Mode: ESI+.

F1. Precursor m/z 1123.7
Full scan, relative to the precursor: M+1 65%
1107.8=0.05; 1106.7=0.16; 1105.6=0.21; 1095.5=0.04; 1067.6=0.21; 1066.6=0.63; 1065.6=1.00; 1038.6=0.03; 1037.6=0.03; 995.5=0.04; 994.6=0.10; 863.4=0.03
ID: Best ion formula, uncertain: C60H92N8NaO11+. The call may need more than this one scan. It comes off at 327 s. Energy setting: 35.

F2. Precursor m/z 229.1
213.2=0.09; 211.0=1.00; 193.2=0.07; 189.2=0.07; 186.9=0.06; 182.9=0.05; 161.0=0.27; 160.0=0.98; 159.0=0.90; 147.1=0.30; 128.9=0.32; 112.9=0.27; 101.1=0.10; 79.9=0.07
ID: Best ion formula, uncertain: C12H21O4+. The call may need more than this one scan. It comes off at 332 s. Energy setting: 35.

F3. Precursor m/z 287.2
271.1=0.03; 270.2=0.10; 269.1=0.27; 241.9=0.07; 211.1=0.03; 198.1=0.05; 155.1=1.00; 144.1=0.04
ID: Best ion formula, uncertain: C20H31O+. The call may need more than this one scan. It comes off at 347 s. Energy setting: 35.

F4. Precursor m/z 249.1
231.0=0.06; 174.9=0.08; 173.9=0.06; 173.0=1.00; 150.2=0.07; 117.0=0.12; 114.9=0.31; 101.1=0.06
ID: Best ion formula, uncertain: C14H17O4+. The call may need more than this one scan. It comes off at 355 s. Energy setting: 35.

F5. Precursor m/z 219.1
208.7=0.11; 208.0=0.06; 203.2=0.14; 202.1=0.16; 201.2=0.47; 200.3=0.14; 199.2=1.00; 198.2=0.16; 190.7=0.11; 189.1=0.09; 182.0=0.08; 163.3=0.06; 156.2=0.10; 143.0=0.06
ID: Best ion formula, uncertain: C11H16NaO3+. The call may need more than this one scan. It comes off at 363 s. Energy setting: 35.

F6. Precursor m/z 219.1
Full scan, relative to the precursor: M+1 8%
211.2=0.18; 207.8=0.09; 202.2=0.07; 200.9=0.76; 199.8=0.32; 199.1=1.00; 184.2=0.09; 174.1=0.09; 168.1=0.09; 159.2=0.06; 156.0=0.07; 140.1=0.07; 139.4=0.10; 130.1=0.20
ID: Best ion formula, uncertain: C10H12NaO4+. The call may need more than this one scan. It comes off at 365 s. Energy setting: 35.

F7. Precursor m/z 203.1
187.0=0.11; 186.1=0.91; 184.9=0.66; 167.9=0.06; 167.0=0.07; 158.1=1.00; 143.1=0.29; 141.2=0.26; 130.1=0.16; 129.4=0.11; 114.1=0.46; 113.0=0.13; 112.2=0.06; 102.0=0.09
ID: Best ion formula, uncertain: C11H15N4+. The call may need more than this one scan. It comes off at 366 s. Energy setting: 35.

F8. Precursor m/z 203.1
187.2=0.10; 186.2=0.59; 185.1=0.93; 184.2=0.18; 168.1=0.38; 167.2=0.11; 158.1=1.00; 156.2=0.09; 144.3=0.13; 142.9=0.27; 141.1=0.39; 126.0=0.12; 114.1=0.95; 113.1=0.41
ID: Best ion formula, uncertain: C9H15O5+. The call may need more than this one scan. It comes off at 368 s. Energy setting: 35.

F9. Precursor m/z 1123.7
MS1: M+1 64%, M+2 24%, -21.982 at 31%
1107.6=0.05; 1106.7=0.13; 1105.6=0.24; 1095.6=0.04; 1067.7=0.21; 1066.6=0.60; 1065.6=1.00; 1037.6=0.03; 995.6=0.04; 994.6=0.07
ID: Best ion formula, uncertain: C60H92N8NaO11+. The call may need more than this one scan. It comes off at 757 s. Energy setting: 35.
Candidates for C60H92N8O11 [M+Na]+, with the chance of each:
Aureobasidin A, CCC(C)C1NC(=O)C2CCCN2C(=O)C(Cc2ccccc2)N(C)C(=O)C(Cc2ccccc2)NC(=O)C(C(C)C)N(C)C(=O)C(C(C)CC)OC(=O)C(C(C)(C)O)N(C)C(=O)C(CC(C)C)NC(=O)C(C(C)C)N(C)C1=O 0.46
something else 0.54

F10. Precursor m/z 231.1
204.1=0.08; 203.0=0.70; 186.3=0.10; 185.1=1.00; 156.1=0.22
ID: Best ion formula, uncertain: C15H19O2+. The call may need more than this one scan. It comes off at 792 s. Energy setting: 35.

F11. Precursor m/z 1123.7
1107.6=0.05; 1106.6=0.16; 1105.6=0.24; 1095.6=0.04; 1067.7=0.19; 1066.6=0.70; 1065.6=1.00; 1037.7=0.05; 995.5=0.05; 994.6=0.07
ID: Best ion formula, uncertain: C60H92N8NaO11+. The call may need more than this one scan. It comes off at 1009 s. Energy setting: 35.

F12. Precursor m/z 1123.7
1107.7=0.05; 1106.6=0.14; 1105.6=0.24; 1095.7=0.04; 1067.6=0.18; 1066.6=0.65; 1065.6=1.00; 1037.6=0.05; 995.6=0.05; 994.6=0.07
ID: Best ion formula, uncertain: C60H92N8NaO11+. The call may need more than this one scan. It comes off at 2454 s. Energy setting: 35.

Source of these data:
Source given for the study: Lotus japonicus
Instrument: LTQ-FT (Thermo Fisher Scientific)
This injection: tissue: stem; ecotype: MG-20; organism: Lotus japonicus
Study: Metabolic profiling of flavonoids in Lotus japonicus
Repository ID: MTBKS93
